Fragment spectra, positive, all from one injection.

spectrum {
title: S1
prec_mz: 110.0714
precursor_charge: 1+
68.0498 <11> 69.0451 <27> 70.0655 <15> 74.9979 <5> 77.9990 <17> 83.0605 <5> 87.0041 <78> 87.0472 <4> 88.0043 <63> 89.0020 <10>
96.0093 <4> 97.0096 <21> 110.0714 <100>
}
The ion is C5H8N3+. A better scan would help confirm this. Much of the strong signal is not assigned to this ion. tR 6.6 min.

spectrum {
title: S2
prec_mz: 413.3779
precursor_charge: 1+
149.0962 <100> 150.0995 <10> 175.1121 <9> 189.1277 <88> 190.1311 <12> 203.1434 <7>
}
Tentatively alpha-Tocopherol, Cc1c(C)c2c(c(C)c1O)CCC(C)(CCCC(C)CCCC(C)CCCC(C)C)O2 or a related isomer (C29H50O2, [M+H-H2O]+). Class: Prenol lipids. tR 6.6 min.
Annotated peaks: m/z 149.0962 C10H13O+; m/z 175.1121 C12H15O+; m/z 189.1277 C13H17O+; m/z 203.1434 C14H19O+
Structure candidates, most likely first: alpha-Tocopherol, Cc1c(C)c2c(c(C)c1O)CCC(C)(CCCC(C)CCCC(C)CCCC(C)C)O2 as [M+H-H2O]+, p=61%; 2,5,7,8-tetramethyl-2-(4,8,12-trimethyltridecyl)chromene, Cc1cc(C)c2c(c1C)OC(C)(CCCC(C)CCCC(C)CCCC(C)C)C=C2 as [M+H]+ (in silico), p=4%; 2-hexadecyl-2,5,7,8-tetramethyl-3,4-dihydrochromen-6-ol, CCCCCCCCCCCCCCCCC1(C)CCc2c(C)c(O)c(C)c(C)c2O1 as [M+H-H2O]+, p=3%; Cc1cc(C)c2c(c1C)OC(C)(CCCC(C)CCCC(C)CCCC(C)C)C(O)C2 as [M+H-H2O]+, p=3%; Cc1c(C)c2c(c(C)c1O)CC(C)(CCCC(C)CCCC(C)CCCC(C)C)OC2 as [M+H-H2O]+, p=3%; something else, p=26%

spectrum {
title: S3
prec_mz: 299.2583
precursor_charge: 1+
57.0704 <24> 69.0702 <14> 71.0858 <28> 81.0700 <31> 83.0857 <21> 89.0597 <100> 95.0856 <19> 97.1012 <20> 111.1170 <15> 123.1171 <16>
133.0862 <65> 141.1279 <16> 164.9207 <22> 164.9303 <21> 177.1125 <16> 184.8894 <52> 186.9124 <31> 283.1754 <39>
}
Likely formula C18H34O3 ([M+H]+, ion C18H35O3+). tR 6.5 min.
Annotated peaks: m/z 57.0704 C4H9+; m/z 69.0702 C5H9+; m/z 71.0858 C5H11+; m/z 81.0700 C6H9+; m/z 83.0857 C6H11+; m/z 95.0856 C7H11+; m/z 97.1012 C7H13+; m/z 111.1170 C8H15+; m/z 123.1171 C9H15+; m/z 141.1279 C9H17O+

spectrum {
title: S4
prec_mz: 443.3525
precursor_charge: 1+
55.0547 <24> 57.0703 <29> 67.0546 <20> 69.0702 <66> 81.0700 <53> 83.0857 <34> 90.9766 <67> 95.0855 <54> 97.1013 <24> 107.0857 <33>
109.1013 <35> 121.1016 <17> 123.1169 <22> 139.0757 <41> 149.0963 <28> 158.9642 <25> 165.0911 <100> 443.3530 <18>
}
Tentative composition C29H47O3+. tR 6.6 min.
Annotated peaks: m/z 55.0547 C4H7+; m/z 57.0703 C4H9+; m/z 67.0546 C5H7+; m/z 69.0702 C5H9+; m/z 81.0700 C6H9+; m/z 83.0857 C6H11+; m/z 95.0855 C7H11+; m/z 97.1013 C7H13+; m/z 107.0857 C8H11+; m/z 109.1013 C8H13+; m/z 121.1016 C9H13+; m/z 123.1169 C9H15+; m/z 139.0757 C8H11O2+; m/z 149.0963 C10H13O+; m/z 165.0911 C10H13O2+; m/z 443.3530 C29H47O3+ precursor

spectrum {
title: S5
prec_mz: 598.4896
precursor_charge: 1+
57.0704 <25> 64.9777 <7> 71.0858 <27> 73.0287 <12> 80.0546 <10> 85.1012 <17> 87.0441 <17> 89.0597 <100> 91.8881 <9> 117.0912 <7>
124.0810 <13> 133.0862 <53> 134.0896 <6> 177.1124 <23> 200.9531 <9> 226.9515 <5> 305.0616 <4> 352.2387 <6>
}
Tentatively CCCCCCCCCCCCCCCOCCOCCOCCOCCOCCOCCOCCOCCO or a related isomer (C31H64O9, [M+NH4]+). Class: Organooxygen compounds. tR 6.5 min.
Annotated peaks: m/z 57.0704 C4H9+; m/z 71.0858 C5H11+; m/z 73.0287 C3H5O2+; m/z 85.1012 C6H13+; m/z 87.0441 C4H7O2+; m/z 117.0912 C6H13O2+
Structure candidates for C31H64O9 [M+NH4]+, most likely first: CCCCCCCCCCCCCCCOCCOCCOCCOCCOCCOCCOCCOCCO, p=61%; something else, p=39%

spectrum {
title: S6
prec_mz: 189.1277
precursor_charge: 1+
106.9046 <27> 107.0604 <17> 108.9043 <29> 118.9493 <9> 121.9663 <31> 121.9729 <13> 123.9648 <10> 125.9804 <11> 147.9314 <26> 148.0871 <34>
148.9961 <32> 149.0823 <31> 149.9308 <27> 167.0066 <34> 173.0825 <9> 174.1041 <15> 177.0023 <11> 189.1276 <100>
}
Tentative composition C13H17O+. A better scan would help confirm this. Much of the strong signal is not assigned to this ion. tR 6.6 min.

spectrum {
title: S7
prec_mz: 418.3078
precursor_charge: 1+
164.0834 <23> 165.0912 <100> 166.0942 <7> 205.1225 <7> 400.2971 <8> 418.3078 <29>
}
Ranked ion formulas (unconfirmed): C24H40N3O3+ 0.63. The first would be C24H39N3O3 as [M+H]+. Assuming C24H40N3O3+: peaks explained: 400.2971 C24H38N3O2+, 205.1225 C13H17O2+, 165.0912 C10H13O2+. tR 6.5 min.

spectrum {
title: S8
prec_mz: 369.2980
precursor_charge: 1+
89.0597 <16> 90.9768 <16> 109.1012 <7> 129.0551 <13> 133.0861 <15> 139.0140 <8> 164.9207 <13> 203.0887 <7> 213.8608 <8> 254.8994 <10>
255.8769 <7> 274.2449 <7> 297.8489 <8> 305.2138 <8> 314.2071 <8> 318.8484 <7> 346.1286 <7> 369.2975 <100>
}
The ion is C20H42NaO4+. Another ion of the same compound would help confirm this. tR 6.6 min.

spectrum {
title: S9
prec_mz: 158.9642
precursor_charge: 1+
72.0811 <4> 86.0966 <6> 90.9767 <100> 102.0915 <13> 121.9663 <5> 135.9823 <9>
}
Reads as inorganic or metal-containing ion. A better scan would help confirm this. tR 6.5 min.

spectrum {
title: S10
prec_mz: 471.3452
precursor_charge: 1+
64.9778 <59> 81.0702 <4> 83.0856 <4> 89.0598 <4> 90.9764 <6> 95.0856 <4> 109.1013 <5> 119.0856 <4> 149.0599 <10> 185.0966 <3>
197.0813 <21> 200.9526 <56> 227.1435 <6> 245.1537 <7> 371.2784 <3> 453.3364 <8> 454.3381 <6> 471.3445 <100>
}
Low-mass fragments fit 119.0856 C9H11+, 109.1013 C8H13+, 95.0856 C7H11+, 89.0598 C4H9O2+, 83.0856 C6H11+, 81.0702 C6H9+. tR 6.6 min.

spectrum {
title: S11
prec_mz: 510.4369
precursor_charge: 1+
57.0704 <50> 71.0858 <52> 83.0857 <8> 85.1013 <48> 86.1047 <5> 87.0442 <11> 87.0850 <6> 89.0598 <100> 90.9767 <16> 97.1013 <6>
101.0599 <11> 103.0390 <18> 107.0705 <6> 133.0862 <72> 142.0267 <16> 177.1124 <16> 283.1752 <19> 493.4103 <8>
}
Tentatively CCCCCCCCCCCCCCCOCCOCCOCCOCCOCCOCCO or a related isomer (C27H56O7, [M+NH4]+). tR 6.5 min.
Annotated peaks: m/z 57.0704 C4H9+; m/z 71.0858 C5H11+; m/z 83.0857 C6H11+; m/z 85.1013 C6H13+; m/z 87.0442 C4H7O2+; m/z 97.1013 C7H13+; m/z 101.0599 C5H9O2+; m/z 103.0390 C4H7O3+; m/z 107.0705 C4H11O3+; m/z 283.1752 C12H27O7+; m/z 493.4103 C27H57O7+ (loss of NH3)
Structure candidates for C27H56O7 [M+NH4]+, most likely first: CCCCCCCCCCCCCCCOCCOCCOCCOCCOCCOCCO, p=62%; something else, p=38%

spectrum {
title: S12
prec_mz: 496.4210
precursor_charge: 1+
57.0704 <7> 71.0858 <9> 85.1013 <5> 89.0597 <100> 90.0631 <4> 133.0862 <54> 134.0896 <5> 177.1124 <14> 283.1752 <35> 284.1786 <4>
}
Likely formula C26H54O7 ([M+NH4]+, ion C26H58NO7+). Class: Organooxygen compounds. tR 6.6 min.
Annotated peaks: m/z 57.0704 C4H9+; m/z 71.0858 C5H11+; m/z 85.1013 C6H13+; m/z 283.1752 C12H27O7+
Structure candidates for C26H54O7 [M+NH4]+, most likely first: 3,6,9,12,15,18-Hexaoxadotriacontan-1-ol, CCCCCCCCCCCCCCOCCOCCOCCOCCOCCOCCO, p=30%; CCCCCCCCCCCCC(C)OCCOCCOCCOCCOCCOCCO (in silico), p=7%; something else, p=63%

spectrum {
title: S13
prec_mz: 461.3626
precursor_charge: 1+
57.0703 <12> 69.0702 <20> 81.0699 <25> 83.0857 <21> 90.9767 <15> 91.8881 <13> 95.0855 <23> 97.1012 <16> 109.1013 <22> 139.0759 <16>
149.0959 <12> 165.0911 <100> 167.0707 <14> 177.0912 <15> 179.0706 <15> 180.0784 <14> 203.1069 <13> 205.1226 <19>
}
Likely formula C29H48O4 ([M+H]+, ion C29H49O4+). tR 6.6 min.
Annotated peaks: m/z 57.0703 C4H9+; m/z 69.0702 C5H9+; m/z 81.0699 C6H9+; m/z 83.0857 C6H11+; m/z 95.0855 C7H11+; m/z 97.1012 C7H13+; m/z 109.1013 C8H13+; m/z 139.0759 C8H11O2+; m/z 149.0959 C10H13O+; m/z 165.0911 C10H13O2+; m/z 167.0707 C9H11O3+; m/z 177.0912 C11H13O2+; m/z 179.0706 C10H11O3+; m/z 180.0784 C10H12O3+•; m/z 203.1069 C13H15O2+; m/z 205.1226 C13H17O2+
Structure candidates for C29H48O4 [M+H]+, most likely first: 13'-carboxy-alpha-tocopherol, Cc1c(C)c2c(c(C)c1O)CCC(C)(CCCC(C)CCCC(C)CCCC(C)C(=O)O)O2, p=29%; COC1=C(OC)C(=O)C(CC=C(C)CCCC(C)CCCC(C)CCCC(C)C)=C(C)C1=O, p=6%; something else, p=65%

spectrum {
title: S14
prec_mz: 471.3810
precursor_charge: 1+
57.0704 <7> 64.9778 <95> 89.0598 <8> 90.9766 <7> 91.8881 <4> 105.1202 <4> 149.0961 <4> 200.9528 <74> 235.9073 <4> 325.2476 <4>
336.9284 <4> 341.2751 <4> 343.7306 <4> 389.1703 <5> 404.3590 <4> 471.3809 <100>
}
Low-mass fragments fit 89.0598 C4H9O2+, 57.0704 C4H9+. tR 6.6 min.

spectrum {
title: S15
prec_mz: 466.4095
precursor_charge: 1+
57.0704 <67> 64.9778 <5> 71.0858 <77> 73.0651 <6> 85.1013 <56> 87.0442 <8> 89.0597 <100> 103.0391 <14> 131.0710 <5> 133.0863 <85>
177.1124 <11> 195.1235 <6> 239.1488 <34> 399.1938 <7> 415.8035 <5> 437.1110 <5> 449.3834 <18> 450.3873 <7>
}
Tentatively CCCCCCCCCCCCCCCOCCOCCOCCOCCOCCO or a related isomer (C25H52O6, [M+NH4]+). tR 6.5 min.
Annotated peaks: m/z 57.0704 C4H9+; m/z 71.0858 C5H11+; m/z 73.0651 C4H9O+; m/z 85.1013 C6H13+; m/z 87.0442 C4H7O2+; m/z 103.0391 C4H7O3+; m/z 131.0710 C6H11O3+; m/z 195.1235 C8H19O5+; m/z 239.1488 C10H23O6+; m/z 449.3834 C25H53O6+ (loss of NH3)
Structure candidates for C25H52O6 [M+NH4]+, most likely first: CCCCCCCCCCCCCCCOCCOCCOCCOCCOCCO, p=54%; something else, p=46%

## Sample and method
Sample origin: Homo sapiens
Acquired on: Q Exactive
Study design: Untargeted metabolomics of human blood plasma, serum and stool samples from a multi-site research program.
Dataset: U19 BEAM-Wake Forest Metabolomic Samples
Tags: Serum, Plasma, Fecal
